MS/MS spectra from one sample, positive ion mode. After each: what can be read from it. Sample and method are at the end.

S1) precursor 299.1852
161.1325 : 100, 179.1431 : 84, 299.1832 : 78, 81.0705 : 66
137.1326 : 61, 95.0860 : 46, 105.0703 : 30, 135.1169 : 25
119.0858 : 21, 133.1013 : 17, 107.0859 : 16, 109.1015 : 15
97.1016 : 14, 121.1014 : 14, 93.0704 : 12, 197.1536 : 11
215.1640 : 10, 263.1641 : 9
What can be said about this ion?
Losses from the precursor: C6H10O5 to 137.1326. By mass alone: 161.1325 C12H17+, 137.1326 C10H17+, 135.1169 C10H15+, 119.0858 C9H11+, 109.1015 C8H13+, 107.0859 C8H11+, 105.0703 C8H9+, 97.1016 C7H13+, 95.0860 C7H11+, 93.0704 C7H9+. Retention 510 s.

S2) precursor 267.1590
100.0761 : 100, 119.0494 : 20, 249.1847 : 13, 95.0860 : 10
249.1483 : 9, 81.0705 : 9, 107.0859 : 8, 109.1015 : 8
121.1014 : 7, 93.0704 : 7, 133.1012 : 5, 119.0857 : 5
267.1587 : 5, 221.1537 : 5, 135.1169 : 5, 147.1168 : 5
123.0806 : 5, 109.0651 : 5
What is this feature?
The ion is C15H23O4+. Much of the strong signal is not assigned to this ion. Retention 516 s.

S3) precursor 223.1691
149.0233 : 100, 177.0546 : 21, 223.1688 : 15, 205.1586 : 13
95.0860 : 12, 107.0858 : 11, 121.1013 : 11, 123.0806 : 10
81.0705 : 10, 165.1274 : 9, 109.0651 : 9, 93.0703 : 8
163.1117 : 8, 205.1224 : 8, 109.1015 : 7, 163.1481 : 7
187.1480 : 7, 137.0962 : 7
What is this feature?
The ion is C14H23O2+. Much of the strong signal is not assigned to this ion. Retention 523 s.

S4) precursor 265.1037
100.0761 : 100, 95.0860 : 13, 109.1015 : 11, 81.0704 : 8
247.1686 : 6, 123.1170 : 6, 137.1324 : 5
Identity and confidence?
Ranked ion formulas (unconfirmed): C10H21N2O2S2+ (85% of fragment height). Top candidate: [M+H]+ of C10H20N2O2S2. If C10H21N2O2S2+: peaks explained: 137.1324 C10H17+, 123.1170 C9H15+, 109.1015 C8H13+, 100.0761 C5H10NO+, 95.0860 C7H11+, 81.0704 C6H9+. Retention 526 s.

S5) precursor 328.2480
158.1176 : 100 (C8H16NO2+ loss of C10H18O2), 176.1282 : 47 (C8H18NO3+ loss of C10H16O), 328.2484 : 35 (C18H34NO4+ precursor), 140.1070 : 31 (C8H14NO+ loss of C10H20O3)
95.0860 : 14 (C7H11+), 310.2381 : 13 (C18H32NO3+ loss of H2O), 81.0705 : 12 (C6H9+), 275.2004 : 10 (C18H27O2+ loss of 2 H2O + NH3)
123.0807 : 10, 293.1749 : 9, 107.0860 : 9 (C8H11+), 293.2111 : 8 (C18H29O3+ loss of H2O + NH3)
141.0910 : 8 (C8H13O2+ loss of C10H21NO2), 109.1015 : 8 (C8H13+), 99.0809 : 7 (C6H11O+), 93.0704 : 7 (C7H9+)
311.1850 : 7, 135.1169 : 7 (C10H15+ loss of C8H19NO4)
Which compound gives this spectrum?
[M+H]+ of C18H33NO4; probably CC(C)CC1NC(=O)CCCCCCCC(C)OC(=O)CC1O or a near isomer. Retention 531 s.

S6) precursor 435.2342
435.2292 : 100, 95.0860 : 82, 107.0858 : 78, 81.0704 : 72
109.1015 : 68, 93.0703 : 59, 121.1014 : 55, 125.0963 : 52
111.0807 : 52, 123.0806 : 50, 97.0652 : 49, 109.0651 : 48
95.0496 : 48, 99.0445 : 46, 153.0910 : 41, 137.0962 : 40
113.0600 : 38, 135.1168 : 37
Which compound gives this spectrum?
By mass alone: 135.1168 C10H15+, 125.0963 C8H13O+, 113.0600 C6H9O2+, 111.0807 C7H11O+, 109.1015 C8H13+, 109.0651 C7H9O+, 107.0858 C8H11+, 99.0445 C5H7O2+, 97.0652 C6H9O+, 95.0860 C7H11+, 95.0496 C6H7O+, 93.0703 C7H9+, 81.0704 C6H9+. Ranked ion formulas (unconfirmed): C20H39N2O4S2+ (96% of fragment height); C19H35N2O9+ (96% of fragment height). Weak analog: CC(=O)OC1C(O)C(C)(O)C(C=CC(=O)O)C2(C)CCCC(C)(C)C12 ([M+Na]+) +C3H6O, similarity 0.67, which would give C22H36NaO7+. Retention 559 s.

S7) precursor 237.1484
237.1487 : 100 (C14H21O3+ precursor), 219.1740 : 94, 95.0860 : 83 (C7H11+ loss of C7H10O3), 107.0859 : 73 (C8H11+ loss of C6H10O3)
219.1385 : 70 (C14H19O2+ loss of H2O), 109.1015 : 69 (C8H13+ loss of C6H8O3), 121.1013 : 68, 81.0705 : 67 (C6H9+ loss of C8H12O3)
93.0704 : 60 (C7H9+ loss of C7H12O3), 135.1168 : 53 (C10H15+ loss of C4H6O3), 159.1169 : 52 (C12H15+ loss of C2H6O3), 177.1273 : 51 (C12H17O+ loss of C2H4O2)
137.0961 : 50, 201.1638 : 48, 109.0651 : 48 (C7H9O+ loss of C7H12O2), 145.1012 : 48 (C11H13+ loss of C3H8O3)
123.0806 : 47, 119.0857 : 44 (C9H11+ loss of C5H10O3)
What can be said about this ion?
The ion is C14H21O3+. Retention 561 s.

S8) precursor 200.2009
200.2008 : 100 (C12H26NO+ precursor), 88.0762 : 16 (C4H10NO+ loss of C8H16), 102.0917 : 10 (C5H12NO+ loss of C7H14), 116.1072 : 3 (C6H14NO+ loss of C6H12)
130.1227 : 1 (C7H16NO+ loss of C5H10), 83.0861 : 1 (C6H11+ loss of C6H15NO), 100.0761 : 1 (C5H10NO+ loss of C7H16)
Best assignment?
[M+H]+ of C12H25NO; probably Dodecanamide, CCCCCCCCCCCC(N)=O or a near isomer. Likely class: Fatty Acyls. Retention 603 s.
Possible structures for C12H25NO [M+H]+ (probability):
  Dodecanamide, CCCCCCCCCCCC(N)=O: 82%
  something else: 18%

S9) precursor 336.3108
89.0603 : 100, 151.0965 : 64 (C6H15O4+ loss of C12H27N), 133.0861 : 32, 319.2840 : 19 (C18H39O4+ loss of NH3)
85.1018 : 16 (C6H13+), 185.1535 : 16, 95.0860 : 10 (C7H11+), 81.0705 : 8 (C6H9+)
301.2162 : 6, 199.1691 : 6, 107.0707 : 6 (C4H11O3+), 109.1015 : 5 (C8H13+)
133.1009 : 5, 121.1014 : 5, 93.0704 : 4 (C7H9+), 107.0860 : 4 (C8H11+)
97.1016 : 4 (C7H13+), 135.1171 : 4 (C10H15+)
What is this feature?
[M+NH4]+ of C18H38O4; a weak lead is Triethylene Glycol Monododecyl Ether, CCCCCCCCCCCCOCCOCCOCCO or something close to it. Retention 607 s.
Possible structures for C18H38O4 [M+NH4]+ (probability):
  Triethylene Glycol Monododecyl Ether, CCCCCCCCCCCCOCCOCCOCCO: 69%
  2-[2-[2-(10-methylundecoxy)ethoxy]ethoxy]ethanol, CC(C)CCCCCCCCCOCCOCCOCCO: 6%
  2-[2-[2-(3-methylundecoxy)ethoxy]ethoxy]ethanol, CCCCCCCCC(C)CCOCCOCCOCCO: 5%
  2-[2-[2-(9-methylundecoxy)ethoxy]ethoxy]ethanol, CCC(C)CCCCCCCCOCCOCCOCCO: 4%
  2-[2-[2-(5-methylundecoxy)ethoxy]ethoxy]ethanol, CCCCCCC(C)CCCCOCCOCCOCCO: 3%
  something else: 13%

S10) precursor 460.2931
363.3104 : 100 (C20H43O5+ loss of H3NO3S), 89.0603 : 95 (C4H9O2+), 133.0860 : 44, 195.1227 : 44 (C8H19O5+)
85.1018 : 14 (C6H13+), 95.0860 : 12 (C7H11+), 177.1124 : 11 (C8H17O4+), 109.1016 : 10 (C8H13+)
81.0705 : 8 (C6H9+), 107.0859 : 7 (C8H11+), 121.1014 : 6, 151.0966 : 6 (C6H15O4+)
123.1170 : 6 (C9H15+), 93.0704 : 6 (C7H9+), 83.0861 : 5 (C6H11+), 97.0653 : 5 (C6H9O+)
107.0707 : 5 (C4H11O3+), 97.1017 : 5 (C7H13+)
What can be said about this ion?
[M+NH4]+ of C20H42O8S; a weak lead is CCCCCCCCCCCCOCCOCCOCCOCCOS(=O)(=O)O or something close to it. Retention 611 s.
Possible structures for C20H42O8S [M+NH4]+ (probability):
  CCCCCCCCCCCCOCCOCCOCCOCCOS(=O)(=O)O: 52%
  something else: 48%

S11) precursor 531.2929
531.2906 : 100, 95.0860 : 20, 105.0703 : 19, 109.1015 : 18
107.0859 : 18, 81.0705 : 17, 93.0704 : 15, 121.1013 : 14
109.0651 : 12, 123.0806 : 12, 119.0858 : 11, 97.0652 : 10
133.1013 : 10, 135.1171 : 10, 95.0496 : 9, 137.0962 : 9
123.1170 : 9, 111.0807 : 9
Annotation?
Ranked ion formulas (unconfirmed): C23H48O11P+ (100% of fragment height); C28H44NaO8+ (100% of fragment height); C34H43O3S+ (100% of fragment height). Top candidate: [M+H]+ of C23H47O11P. If C23H48O11P+: peaks explained: 135.1171 C10H15+, 123.1170 C9H15+, 119.0858 C9H11+, 111.0807 C7H11O+, 109.1015 C8H13+, 109.0651 C7H9O+, 107.0859 C8H11+, 105.0703 C8H9+, 97.0652 C6H9O+, 95.0860 C7H11+, 95.0496 C6H7O+, 93.0704 C7H9+, 81.0705 C6H9+. Retention 614 s.

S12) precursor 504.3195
89.0602 : 100 (C4H9O2+), 407.3367 : 97 (C22H47O6+ loss of H3NO3S), 133.0860 : 59, 239.1486 : 28 (C10H23O6+)
85.1018 : 17 (C6H13+), 95.0860 : 14 (C7H11+), 81.0705 : 11 (C6H9+), 177.1123 : 11 (C8H17O4+)
109.1015 : 10 (C8H13+), 107.0859 : 9 (C8H11+), 257.2471 : 9 (C16H33O2+), 121.1013 : 8
97.1016 : 7 (C7H13+), 83.0861 : 7 (C6H11+), 123.0806 : 6, 93.0704 : 6 (C7H9+)
99.0445 : 6 (C5H7O2+), 97.0652 : 6 (C6H9O+)
Which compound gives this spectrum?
[M+NH4]+ of C22H46O9S; probably C12-alkyl-5-ethoxy-sulfate, CCCCCCCCCCCCOCCOCCOCCOCCOCCOS(=O)(=O)O or a near isomer. Retention 621 s.
Possible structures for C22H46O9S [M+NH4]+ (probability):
  C12-alkyl-5-ethoxy-sulfate, CCCCCCCCCCCCOCCOCCOCCOCCOCCOS(=O)(=O)O: 71%
  something else: 29%

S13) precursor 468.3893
89.0603 : 100, 133.0861 : 49, 451.3630 : 19 (C24H51O7+ loss of NH3), 85.1018 : 16 (C6H13+)
177.1123 : 13, 145.1223 : 11 (C8H17O2+), 283.1752 : 11 (C12H27O7+ loss of C12H27N), 95.0860 : 10 (C7H11+)
109.1015 : 9 (C8H13+), 81.0705 : 8 (C6H9+), 395.0443 : 8, 107.0858 : 8 (C8H11+)
97.1017 : 8 (C7H13+), 257.2481 : 7 (C16H33O2+), 121.1015 : 7, 101.0601 : 6 (C5H9O2+)
93.0703 : 6 (C7H9+), 83.0861 : 6 (C6H11+)
Identity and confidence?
Ion formula probably C24H54NO7+. The call may need more than this one scan. Retention 624 s.

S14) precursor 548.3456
89.0603 : 100 (C4H9O2+), 451.3630 : 66 (C24H51O7+ loss of H3NO3S), 133.0860 : 51, 283.1749 : 17 (C12H27O7+)
85.1018 : 16 (C6H13+), 177.1123 : 16 (C8H17O4+), 257.2474 : 11 (C16H33O2+), 95.0860 : 9 (C7H11+)
81.0706 : 8 (C6H9+), 109.1016 : 7 (C8H13+), 107.0859 : 6 (C8H11+), 97.1016 : 6 (C7H13+)
121.1015 : 6, 468.3895 : 6, 93.0704 : 5 (C7H9+), 111.0809 : 5 (C7H11O+)
301.2737 : 5 (C18H37O3+), 123.0805 : 5
What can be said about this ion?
[M+NH4]+ of C24H50O10S; a weak lead is CCCCCCCCCCCCOCCOCCOCCOCCOCCOCCOS(=O)(=O)O or something close to it. Likely class: Organic sulfuric acids and derivatives. Retention 627 s.
Possible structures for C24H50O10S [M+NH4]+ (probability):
  CCCCCCCCCCCCOCCOCCOCCOCCOCCOCCOS(=O)(=O)O: 67%
  something else: 33%

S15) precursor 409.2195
409.2191 : 100 (C20H34NaO7+ precursor), 337.1985 : 16 (C17H30NaO5+ loss of C3H4O2), 95.0861 : 13 (C7H11+), 109.1016 : 13 (C8H13+)
81.0705 : 12 (C6H9+), 107.0859 : 9 (C8H11+), 121.1015 : 8, 123.1172 : 7 (C9H15+)
119.0859 : 6 (C9H11+), 93.0705 : 5 (C7H9+), 135.1168 : 5 (C10H15+), 149.1326 : 5 (C11H17+)
105.0704 : 5 (C8H9+), 133.1013 : 5, 83.0862 : 5 (C6H11+), 123.0806 : 4
137.0962 : 4, 97.0653 : 4 (C6H9O+)
Annotation?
Likely formula C20H34O7 ([M+Na]+, ion C20H34NaO7+). A better scan would help confirm this. Retention 627 s.

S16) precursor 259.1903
129.0184 : 100, 129.0548 : 86 (C6H9O3+ loss of C8H18O), 111.0444 : 82 (C6H7O2+ loss of C8H20O2), 101.0602 : 59 (C5H9O2+ loss of C9H18O2)
147.0652 : 27 (C6H11O4+ loss of C8H16), 185.1174 : 24 (C10H17O3+ loss of C4H10O), 83.0498 : 16 (C5H7O+ loss of C9H20O3), 185.0816 : 8
203.1277 : 8 (C10H19O4+ loss of C4H8), 95.0860 : 7 (C7H11+ loss of C7H16O4), 81.0705 : 6 (C6H9+ loss of C8H18O4), 109.1015 : 6 (C8H13+ loss of C6H14O4)
111.0079 : 5, 241.1591 : 5, 107.0860 : 4 (C8H11+ loss of C6H16O4), 121.1015 : 4
Best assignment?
Likely formula C14H26O4 ([M+H]+, ion C14H27O4+). Likely class: Fatty Acyls. Retention 629 s.
Possible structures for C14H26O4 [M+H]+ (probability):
  Diisobutyl adipate, CC(C)COC(=O)CCCCC(=O)OCC(C)C: 9%
  dibutyladipate, CCCCOC(=O)CCCCC(=O)OCCCC: 7%
  something else: 84%

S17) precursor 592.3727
89.0603 : 100 (C4H9O2+), 133.0861 : 62, 495.3896 : 62 (C26H55O8+ loss of H3NO3S), 177.1123 : 18 (C8H17O4+)
512.4160 : 17, 85.1017 : 17 (C6H13+), 327.2014 : 14 (C14H31O8+), 95.0861 : 14 (C7H11+)
257.2474 : 13 (C16H33O2+), 81.0705 : 12 (C6H9+), 109.1016 : 12 (C8H13+), 107.0859 : 11 (C8H11+)
334.2411 : 10, 121.1015 : 8, 301.2725 : 8, 97.0652 : 8 (C6H9O+)
93.0704 : 7 (C7H9+), 97.1016 : 7 (C7H13+)
Best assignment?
[M+NH4]+ of C26H54O11S; a weak lead is CCCCCCCCCCCCOCCOCCOCCOCCOCCOCCOCCOS(=O)(=O)O or something close to it. Likely class: Organic sulfuric acids and derivatives. Retention 630 s.
Possible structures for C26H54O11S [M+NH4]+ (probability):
  CCCCCCCCCCCCOCCOCCOCCOCCOCCOCCOCCOS(=O)(=O)O: 53%
  something else: 47%

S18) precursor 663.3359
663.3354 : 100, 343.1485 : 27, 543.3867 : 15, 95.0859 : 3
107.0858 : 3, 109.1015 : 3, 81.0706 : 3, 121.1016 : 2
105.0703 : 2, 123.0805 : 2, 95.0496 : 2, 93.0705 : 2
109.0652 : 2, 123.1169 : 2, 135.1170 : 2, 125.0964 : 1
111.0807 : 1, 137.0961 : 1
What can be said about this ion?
By mass alone: 135.1170 C10H15+, 125.0964 C8H13O+, 123.1169 C9H15+, 111.0807 C7H11O+, 109.1015 C8H13+, 109.0652 C7H9O+, 107.0858 C8H11+, 105.0703 C8H9+, 95.0859 C7H11+, 95.0496 C6H7O+, 93.0705 C7H9+. Retention 633 s.

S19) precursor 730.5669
173.1536 : 100 (C10H21O2+), 115.1121 : 50 (C7H15O+), 117.0912 : 38 (C6H13O2+), 107.0862 : 15 (C8H11+)
312.1169 : 11, 101.0966 : 11 (C6H13O+), 109.1014 : 11 (C8H13+), 95.0497 : 10 (C6H7O+)
97.1016 : 9 (C7H13+), 137.1332 : 9 (C10H17+), 85.0654 : 8 (C5H9O+), 81.0706 : 8 (C6H9+)
121.1011 : 8, 231.1955 : 8 (C13H27O3+), 95.0862 : 7 (C7H11+), 167.1207 : 7
312.0653 : 7, 97.0656 : 7 (C6H9O+)
Identity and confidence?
Ion formula probably C37H80NO12+. Retention 663 s.

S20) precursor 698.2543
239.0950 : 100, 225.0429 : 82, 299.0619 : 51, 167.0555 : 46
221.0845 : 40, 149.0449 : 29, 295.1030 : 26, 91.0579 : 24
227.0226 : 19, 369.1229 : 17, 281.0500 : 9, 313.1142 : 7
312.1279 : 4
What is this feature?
Reads as siloxane background ion. Retention 681 s.

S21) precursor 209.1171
84.9603 : 100, 209.1166 : 68 (C12H17O3+ precursor), 191.1069 : 57 (C12H15O2+ loss of H2O), 107.0859 : 55 (C8H11+ loss of C4H6O3)
149.0961 : 54, 163.1118 : 54 (C11H15O+ loss of CH2O2), 121.1015 : 48, 93.0704 : 45 (C7H9+ loss of C5H8O3)
95.0860 : 38 (C7H11+ loss of C5H6O3), 191.1431 : 38, 109.0651 : 33 (C7H9O+ loss of C5H8O2), 81.0705 : 32 (C6H9+ loss of C6H8O3)
135.1169 : 32 (C10H15+ loss of C2H2O3), 149.1327 : 30, 135.0805 : 29, 145.1011 : 29 (C11H13+ loss of CH2O2 + H2O)
123.0808 : 28, 151.0753 : 27 (C9H11O2+ loss of C3H6O)
Identity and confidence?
The ion is C12H17O3+. Retention 804 s.

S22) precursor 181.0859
111.9688 : 100, 121.1015 : 51, 135.0807 : 42, 93.0704 : 39 (C7H9+ loss of C3H4O3)
107.0860 : 36 (C8H11+ loss of C2H2O3), 181.0858 : 33 (C10H13O3+ precursor), 163.1118 : 32, 129.9791 : 31
123.0808 : 29, 163.0754 : 29 (C10H11O2+ loss of H2O), 135.1170 : 26, 121.0651 : 21 (C8H9O+ loss of C2H4O2)
157.9739 : 18, 139.9632 : 17, 139.0756 : 17 (C8H11O2+ loss of C2H2O), 79.0548 : 16 (C6H7+ loss of C4H6O3)
95.0497 : 15 (C6H7O+ loss of C4H6O2), 95.0860 : 14 (C7H11+ loss of C3H2O3)
What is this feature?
The ion is C10H13O3+. Retention 826 s.

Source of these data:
Source given for the study: Lingulodinium
Mass spectrometer: Q Exactive
Preparation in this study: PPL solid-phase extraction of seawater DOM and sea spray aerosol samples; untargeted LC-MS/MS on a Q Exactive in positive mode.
Material: sea spray aerosol (PPL extracted)
Method: positive mode
Setting: coastal pier, red tide bloom
Project: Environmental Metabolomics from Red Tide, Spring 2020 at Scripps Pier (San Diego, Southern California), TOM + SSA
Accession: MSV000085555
